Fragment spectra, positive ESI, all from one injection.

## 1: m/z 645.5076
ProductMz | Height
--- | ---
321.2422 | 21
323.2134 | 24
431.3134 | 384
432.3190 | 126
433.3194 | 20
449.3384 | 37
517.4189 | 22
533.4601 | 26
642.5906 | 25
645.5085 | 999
Ion formula probably C40H69O6+. This scan alone may not settle the call. Retention 490 s.

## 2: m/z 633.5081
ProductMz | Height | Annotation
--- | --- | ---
379.2803 | 18 | 
419.3143 | 64 | 
420.3220 | 13 | 
449.3575 | 8 | 
477.3908 | 39 | C28H54NaO4+
491.4074 | 43 | C29H56NaO4+
492.4167 | 13 | C31H56O4+•
591.4510 | 8 | 
631.5013 | 19 | 
633.5080 | 999 | 
Ion formula probably C37H70NaO6+. This scan alone may not settle the call. Retention 492 s.

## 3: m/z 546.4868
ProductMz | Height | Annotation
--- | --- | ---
212.2007 | 294 | C13H26NO+
282.2750 | 332 | 
308.2950 | 770 | C20H38NO+
546.4846 | 999 | C33H65NNaO3+ (precursor)
Ion formula probably C33H65NNaO3+. Another ion of the same compound would help confirm this. Retention 493 s.

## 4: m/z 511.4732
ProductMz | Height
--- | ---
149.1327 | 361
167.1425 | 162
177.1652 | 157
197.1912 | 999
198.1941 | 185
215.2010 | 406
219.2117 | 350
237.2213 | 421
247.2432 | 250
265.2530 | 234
Ion formula C32H63O4+; adduct and structure open. Retention 498 s.

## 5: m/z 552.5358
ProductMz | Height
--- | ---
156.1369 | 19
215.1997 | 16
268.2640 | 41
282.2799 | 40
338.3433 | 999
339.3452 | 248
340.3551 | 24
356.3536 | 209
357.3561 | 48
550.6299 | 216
Ion formula C35H70NO3+; adduct and structure open. Retention 498 s.

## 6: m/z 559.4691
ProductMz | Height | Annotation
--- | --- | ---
241.2191 | 7 | 
245.2246 | 5 | 
303.2301 | 6 | 
345.2761 | 197 | C21H38NaO2+
346.2788 | 45 | 
517.4233 | 37 | C31H58NaO4+ (loss of C3H6)
518.4260 | 9 | 
559.4694 | 999 | C34H64NaO4+ (precursor)
Ion formula probably C34H64NaO4+. This scan alone may not settle the call. Retention 501 s.

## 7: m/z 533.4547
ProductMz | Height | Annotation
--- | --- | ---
147.1157 | 404 | 
149.1311 | 280 | 
151.1121 | 289 | C10H15O+
161.1334 | 320 | C12H17+
163.1476 | 217 | C12H19+
165.1286 | 240 | 
179.1428 | 219 | C12H19O+
245.2264 | 937 | C18H29+
263.2361 | 999 | C18H31O+
531.3843 | 579 | 
Likely formula C32H62O4 ([M+Na]+, ion C32H62NaO4+). Likely class: Fatty Acyls. Another ion of the same compound would help confirm this. Retention 503 s.

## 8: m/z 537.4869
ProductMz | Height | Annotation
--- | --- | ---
147.1166 | 351 | C11H15+
149.1320 | 283 | C11H17+
151.1118 | 258 | C10H15O+
161.1316 | 381 | C12H17+
163.1481 | 274 | C12H19+
165.1262 | 310 | 
175.1488 | 251 | C13H19+
179.1424 | 291 | C12H19O+
245.2259 | 999 | C18H29+
263.2377 | 955 | C18H31O+
Ion formula probably C34H65O4+. Likely class: Fatty Acyls. Retention 503 s.

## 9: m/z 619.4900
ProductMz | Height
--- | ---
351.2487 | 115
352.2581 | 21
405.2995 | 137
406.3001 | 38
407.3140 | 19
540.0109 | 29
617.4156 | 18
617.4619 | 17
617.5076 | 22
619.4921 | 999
Ion formula probably C36H68NaO6+. This scan alone may not settle the call. Retention 507 s.

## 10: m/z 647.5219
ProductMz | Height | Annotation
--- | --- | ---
351.2528 | 14 | C21H35O4+
379.2757 | 9 | 
393.2982 | 14 | C22H42NaO4+
433.3290 | 28 | C25H46NaO4+
449.3617 | 13 | C28H49O4+
477.3906 | 37 | C28H54NaO4+
478.3934 | 12 | 
491.4053 | 19 | 
645.5063 | 31 | 
647.5219 | 999 | C38H72NaO6+ (precursor)
Ion formula probably C38H72NaO6+. Retention 509 s.

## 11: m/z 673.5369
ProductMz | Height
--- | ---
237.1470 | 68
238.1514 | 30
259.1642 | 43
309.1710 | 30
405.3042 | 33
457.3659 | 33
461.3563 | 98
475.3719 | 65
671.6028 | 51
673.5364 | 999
Ion formula probably C40H74NaO6+. This scan alone may not settle the call. Retention 511 s.

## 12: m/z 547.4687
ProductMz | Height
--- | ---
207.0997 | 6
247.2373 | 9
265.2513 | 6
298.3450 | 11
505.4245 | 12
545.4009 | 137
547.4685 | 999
Ion formula C33H64NaO4+; adduct and structure open. Another ion of the same compound would help confirm this. Retention 515 s.

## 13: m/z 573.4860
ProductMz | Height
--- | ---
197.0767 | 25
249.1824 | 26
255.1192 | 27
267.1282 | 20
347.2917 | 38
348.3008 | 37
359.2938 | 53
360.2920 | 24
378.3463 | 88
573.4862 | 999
Ion formula probably C35H66NaO4+. This scan alone may not settle the call. Retention 518 s.

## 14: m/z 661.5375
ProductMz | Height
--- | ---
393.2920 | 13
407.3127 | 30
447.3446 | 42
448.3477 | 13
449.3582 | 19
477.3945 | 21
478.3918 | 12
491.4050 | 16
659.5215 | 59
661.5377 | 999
Ion formula C39H74NaO6+; adduct and structure open. This scan alone may not settle the call. Retention 527 s.

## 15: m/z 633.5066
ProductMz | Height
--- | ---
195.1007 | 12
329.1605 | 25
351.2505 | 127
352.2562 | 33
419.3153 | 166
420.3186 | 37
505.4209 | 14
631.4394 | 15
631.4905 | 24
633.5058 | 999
Ion formula probably C37H70NaO6+. This scan alone may not settle the call. Retention 527 s.

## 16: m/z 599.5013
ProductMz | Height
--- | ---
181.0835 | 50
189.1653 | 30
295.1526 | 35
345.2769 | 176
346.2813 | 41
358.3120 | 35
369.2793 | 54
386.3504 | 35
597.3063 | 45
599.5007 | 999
Ion formula C37H68NaO4+; adduct and structure open. Another ion of the same compound would help confirm this. Retention 528 s.

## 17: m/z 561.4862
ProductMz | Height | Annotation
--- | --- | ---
237.1836 | 17 | 
347.2926 | 147 | C21H40NaO2+
348.2968 | 32 | 
519.4430 | 30 | 
520.4451 | 9 | 
559.3898 | 5 | 
561.4865 | 999 | C34H66NaO4+ (precursor)
Ion formula probably C34H66NaO4+. This scan alone may not settle the call. Retention 530 s.

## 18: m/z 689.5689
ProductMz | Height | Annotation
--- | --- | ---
473.3606 | 32 | C28H50NaO4+
475.3763 | 92 | C28H52NaO4+
477.3899 | 167 | C28H54NaO4+
478.3968 | 38 | 
491.4090 | 115 | C31H55O4+
492.4083 | 42 | 
519.4409 | 65 | C33H59O4+
520.4396 | 33 | 
687.5522 | 226 | 
689.5692 | 999 | C41H78NaO6+ (precursor)
Ion formula probably C41H78NaO6+. This scan alone may not settle the call. Retention 536 s.

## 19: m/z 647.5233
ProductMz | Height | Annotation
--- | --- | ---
379.2837 | 17 | C23H39O4+
393.2988 | 10 | C24H41O4+
407.3166 | 11 | 
421.3259 | 8 | 
433.3277 | 150 | C25H46NaO4+
434.3323 | 53 | 
435.3400 | 51 | 
436.3494 | 17 | 
449.3591 | 28 | C26H50NaO4+
647.5217 | 999 | C38H72NaO6+ (precursor)
Ion formula probably C38H72NaO6+. Retention 536 s.

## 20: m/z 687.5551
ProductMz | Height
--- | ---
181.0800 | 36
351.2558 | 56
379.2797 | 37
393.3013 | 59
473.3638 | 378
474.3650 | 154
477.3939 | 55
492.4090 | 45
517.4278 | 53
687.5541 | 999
Ion formula probably C41H76NaO6+. This scan alone may not settle the call. Retention 539 s.

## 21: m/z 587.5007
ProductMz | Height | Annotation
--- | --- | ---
153.0486 | 11 | 
251.1239 | 11 | 
325.1608 | 11 | 
345.2757 | 194 | C21H38NaO2+
346.2782 | 38 | 
347.2830 | 12 | 
373.3101 | 21 | 
545.4585 | 35 | 
546.4730 | 15 | 
587.5020 | 999 | C36H68NaO4+ (precursor)
Ion formula probably C36H68NaO4+. This scan alone may not settle the call. Retention 548 s.

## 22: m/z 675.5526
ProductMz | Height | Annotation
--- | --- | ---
421.3290 | 5 | C24H46NaO4+
461.3592 | 91 | C27H50NaO4+
462.3612 | 26 | 
477.3888 | 32 | 
478.3948 | 7 | 
491.4073 | 28 | C29H56NaO4+
492.4107 | 10 | 
519.4367 | 7 | C31H60NaO4+
673.5342 | 5 | 
675.5526 | 999 | C40H76NaO6+ (precursor)
Ion formula probably C40H76NaO6+. Retention 550 s.

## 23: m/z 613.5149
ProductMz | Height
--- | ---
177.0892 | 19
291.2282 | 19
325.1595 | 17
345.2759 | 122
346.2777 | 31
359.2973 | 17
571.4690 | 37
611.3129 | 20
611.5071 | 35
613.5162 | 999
Ion formula probably C38H70NaO4+. Another ion of the same compound would help confirm this. Retention 550 s.

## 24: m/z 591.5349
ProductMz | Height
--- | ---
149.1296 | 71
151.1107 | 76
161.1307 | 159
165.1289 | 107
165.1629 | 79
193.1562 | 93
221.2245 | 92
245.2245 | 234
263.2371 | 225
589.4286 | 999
Ion formula probably C38H71O4+. This scan alone may not settle the call. Much of the strong signal is not assigned to this ion. Retention 552 s.

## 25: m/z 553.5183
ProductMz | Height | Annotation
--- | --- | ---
149.1320 | 303 | C11H17+
153.1260 | 243 | 
163.1480 | 263 | C12H19+
167.1427 | 215 | C11H19O+
215.2006 | 335 | C13H27O2+
247.2408 | 999 | 
265.2521 | 921 | C18H33O+
283.2639 | 220 | C18H35O2+
550.6266 | 481 | 
551.6305 | 331 | 
Ion formula C35H69O4+; adduct and structure open. Likely class: Fatty Acyls. Retention 554 s.

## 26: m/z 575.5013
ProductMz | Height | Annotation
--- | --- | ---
237.1818 | 11 | C13H26NaO2+
361.3082 | 152 | C22H42NaO2+
362.3115 | 42 | 
363.3130 | 5 | 
378.3437 | 6 | 
575.5017 | 999 | C35H68NaO4+ (precursor)
Tentatively 2-heptadecanoyloxyoctadecanoic acid, CCCCCCCCCCCCCCCCC(=O)OC(CCCCCCCCCCCCCCCC)C(=O)O or a related isomer (C35H68O4, [M+Na]+). Likely class: Fatty Acyls. Another ion of the same compound would help confirm this. Retention 556 s.

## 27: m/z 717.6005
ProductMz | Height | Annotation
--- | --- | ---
235.1305 | 13 | C12H20NaO3+
715.3650 | 13 | 
717.6006 | 999 | C43H82NaO6+ (precursor)
Ion formula probably C43H82NaO6+. This scan alone may not settle the call. Retention 557 s.

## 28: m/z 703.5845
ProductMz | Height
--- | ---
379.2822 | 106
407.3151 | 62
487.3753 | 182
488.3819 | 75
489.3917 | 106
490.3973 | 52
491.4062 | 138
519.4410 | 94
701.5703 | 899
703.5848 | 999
Ion formula probably C42H80NaO6+. This scan alone may not settle the call. Retention 559 s.

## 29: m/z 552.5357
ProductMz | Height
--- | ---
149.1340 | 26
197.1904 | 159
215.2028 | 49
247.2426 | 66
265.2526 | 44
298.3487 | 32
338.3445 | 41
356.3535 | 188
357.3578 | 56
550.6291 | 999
Ion formula probably C35H70NO3+. Much of the strong signal is not assigned to this ion. Retention 559 s.

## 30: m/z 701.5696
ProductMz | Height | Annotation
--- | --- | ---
407.3132 | 53 | C23H44NaO4+
408.3225 | 18 | 
487.3745 | 310 | C29H52NaO4+
488.3795 | 103 | 
489.3821 | 31 | 
491.4082 | 101 | 
492.4100 | 27 | 
517.4220 | 35 | C31H58NaO4+
519.4377 | 24 | C31H60NaO4+
701.5684 | 999 | C42H78NaO6+ (precursor)
Ion formula probably C42H78NaO6+. Retention 562 s.

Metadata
Instrument: maXis
This injection: run type: standard; material: synthetic acyl ester mixture with fatty acid C13:0; method: LC-MS/MS, maXis Q-ToF, positive mode
Dataset: Synthetic mixtures of acyl esters
Keywords: acyl esters, lipid
